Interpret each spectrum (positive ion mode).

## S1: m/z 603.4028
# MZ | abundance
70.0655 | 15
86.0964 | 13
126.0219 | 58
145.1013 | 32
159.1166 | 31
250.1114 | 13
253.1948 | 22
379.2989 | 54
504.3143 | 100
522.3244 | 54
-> Ion formula probably C31H59N2O7S+. Retention 256 s.

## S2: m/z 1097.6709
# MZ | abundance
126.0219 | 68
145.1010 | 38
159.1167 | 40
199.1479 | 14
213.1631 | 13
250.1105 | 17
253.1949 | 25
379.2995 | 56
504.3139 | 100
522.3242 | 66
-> By mass alone: 159.1167 C12H15+, 145.1010 C11H13+. Retention 257 s.

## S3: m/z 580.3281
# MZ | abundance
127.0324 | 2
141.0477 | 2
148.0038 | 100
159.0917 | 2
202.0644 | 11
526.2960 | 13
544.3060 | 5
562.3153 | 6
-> Neutral losses: 3 H2O to 526.2960. Tentatively CC(CCCC(C)C1CCC2C3C(O)CC4CC(O)CCC4(C)C3CC(O)C12C)C(=O)NCCS(=O)(=O)O or a related isomer (C29H51NO7S, [M+Na]+). Likely class: Steroids and steroid derivatives. Retention 257 s.

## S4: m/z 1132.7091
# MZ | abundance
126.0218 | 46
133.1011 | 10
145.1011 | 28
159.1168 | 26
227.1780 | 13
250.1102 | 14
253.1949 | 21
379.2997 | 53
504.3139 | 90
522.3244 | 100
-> Likely formula C29H51NO7S ([2M+NH4]+, ion C58H106N3O14S2+). Likely class: Steroids and steroid derivatives. This ion alone may not settle the call. Retention 258 s.

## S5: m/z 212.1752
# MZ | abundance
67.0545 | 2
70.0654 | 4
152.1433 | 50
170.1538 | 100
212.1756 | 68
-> Likely formula C11H21N3O ([M+H]+, ion C11H22N3O+). Retention 258 s.

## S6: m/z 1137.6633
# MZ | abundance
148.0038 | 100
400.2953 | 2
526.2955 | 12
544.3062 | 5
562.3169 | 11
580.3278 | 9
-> Likely formula C29H51NO7S ([2M+Na]+, ion C58H102N2NaO14S2+). Likely class: Steroids and steroid derivatives. This ion alone may not settle the call. Retention 260 s.

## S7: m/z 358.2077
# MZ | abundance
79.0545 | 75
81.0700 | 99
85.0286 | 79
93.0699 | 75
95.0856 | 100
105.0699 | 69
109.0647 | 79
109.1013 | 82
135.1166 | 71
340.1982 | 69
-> Neutral losses: H2O to 340.1982. By mass alone: 109.1013 C8H13+, 109.0647 C7H9O+, 95.0856 C7H11+, 85.0286 C4H5O2+, 81.0700 C6H9+. Candidate ion formulas, none certain: C14H32NO9+ 0.65. Retention 261 s.

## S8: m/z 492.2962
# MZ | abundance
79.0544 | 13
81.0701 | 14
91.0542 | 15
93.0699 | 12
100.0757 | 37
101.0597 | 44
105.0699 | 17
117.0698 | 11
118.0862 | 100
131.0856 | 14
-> Ion formula probably C27H42NO7+. Retention 265 s.

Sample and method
Source given for the study: environmental samples
Instrument: Q Exactive
Sample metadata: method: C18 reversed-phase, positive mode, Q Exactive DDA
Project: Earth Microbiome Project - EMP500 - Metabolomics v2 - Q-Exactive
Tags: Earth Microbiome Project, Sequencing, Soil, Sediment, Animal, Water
